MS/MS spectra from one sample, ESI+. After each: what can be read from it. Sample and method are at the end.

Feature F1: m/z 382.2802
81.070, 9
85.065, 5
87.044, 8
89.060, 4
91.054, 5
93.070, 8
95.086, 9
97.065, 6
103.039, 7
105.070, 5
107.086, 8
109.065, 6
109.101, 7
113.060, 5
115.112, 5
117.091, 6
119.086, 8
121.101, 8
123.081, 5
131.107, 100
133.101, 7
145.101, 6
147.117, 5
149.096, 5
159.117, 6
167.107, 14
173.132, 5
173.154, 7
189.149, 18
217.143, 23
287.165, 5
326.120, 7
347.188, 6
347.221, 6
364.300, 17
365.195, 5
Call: Ion formula probably C18H40NO7+. Another ion of the same compound would help confirm this. Confidence 0.90. Retention 9.8 min.
Assigned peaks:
189.149: C10H21O3+
173.154: C10H21O2+
173.132: C13H17+
167.107: C10H15O2+
159.117: C12H15+
149.096: C10H13O+
147.117: C11H15+
145.101: C11H13+
133.101: C10H13+
131.107: C7H15O2+
123.081: C8H11O+
121.101: C9H13+
119.086: C9H11+
117.091: C6H13O2+
115.112: C7H15O+
113.060: C6H9O2+
109.101: C8H13+
109.065: C7H9O+
107.086: C8H11+
105.070: C8H9+
103.039: C4H7O3+
97.065: C6H9O+
95.086: C7H11+
93.070: C7H9+
91.054: C7H7+
89.060: C4H9O2+
87.044: C4H7O2+
85.065: C5H9O+
81.070: C6H9+

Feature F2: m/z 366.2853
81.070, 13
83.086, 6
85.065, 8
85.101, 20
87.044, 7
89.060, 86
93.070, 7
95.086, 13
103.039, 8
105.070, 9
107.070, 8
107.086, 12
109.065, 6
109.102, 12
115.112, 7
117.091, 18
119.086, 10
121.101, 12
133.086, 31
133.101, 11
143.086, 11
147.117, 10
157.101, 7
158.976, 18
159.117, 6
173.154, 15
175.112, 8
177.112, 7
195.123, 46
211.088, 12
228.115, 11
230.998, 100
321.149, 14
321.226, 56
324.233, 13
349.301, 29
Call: Ion formula probably C18H40NO6+. This scan alone may not settle the call. Confidence 0.74. Retention 10.6 min.
Assigned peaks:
195.123: C8H19O5+
177.112: C8H17O4+
175.112: C12H15O+
173.154: C10H21O2+
159.117: C12H15+
157.101: C12H13+
147.117: C11H15+
143.086: C11H11+
133.101: C10H13+
133.086: C6H13O3+
121.101: C9H13+
119.086: C9H11+
117.091: C6H13O2+
115.112: C7H15O+
109.102: C8H13+
109.065: C7H9O+
107.086: C8H11+
107.070: C4H11O3+
105.070: C8H9+
103.039: C4H7O3+
95.086: C7H11+
93.070: C7H9+
89.060: C4H9O2+
87.044: C4H7O2+
85.101: C6H13+
85.065: C5H9O+
83.086: C6H11+
81.070: C6H9+

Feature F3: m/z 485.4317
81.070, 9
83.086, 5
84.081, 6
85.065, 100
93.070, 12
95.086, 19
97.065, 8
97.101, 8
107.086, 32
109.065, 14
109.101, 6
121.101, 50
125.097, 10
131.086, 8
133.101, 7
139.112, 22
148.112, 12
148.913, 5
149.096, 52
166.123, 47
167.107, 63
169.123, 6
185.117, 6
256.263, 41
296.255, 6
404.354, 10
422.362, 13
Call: Ion formula probably C28H57N2O4+. Confidence 0.82. Retention 11.2 min.
Assigned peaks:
422.362: C26H48NO3+ loss of C2H9NO
404.354: C26H46NO2+ loss of C2H11NO2
256.263: C16H34NO+
185.117: C10H17O3+
169.123: C10H17O2+
167.107: C10H15O2+
166.123: C10H16NO+
149.096: C10H13O+
148.112: C10H14N+
139.112: C9H15O+
133.101: C10H13+
131.086: C10H11+
125.097: C8H13O+
121.101: C9H13+
109.101: C8H13+
109.065: C7H9O+
107.086: C8H11+
97.101: C7H13+
97.065: C6H9O+
95.086: C7H11+
93.070: C7H9+
85.065: C5H9O+
84.081: C5H10N+
83.086: C6H11+
81.070: C6H9+

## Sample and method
Source given for the study: environmental samples
MS platform: Q Exactive
Study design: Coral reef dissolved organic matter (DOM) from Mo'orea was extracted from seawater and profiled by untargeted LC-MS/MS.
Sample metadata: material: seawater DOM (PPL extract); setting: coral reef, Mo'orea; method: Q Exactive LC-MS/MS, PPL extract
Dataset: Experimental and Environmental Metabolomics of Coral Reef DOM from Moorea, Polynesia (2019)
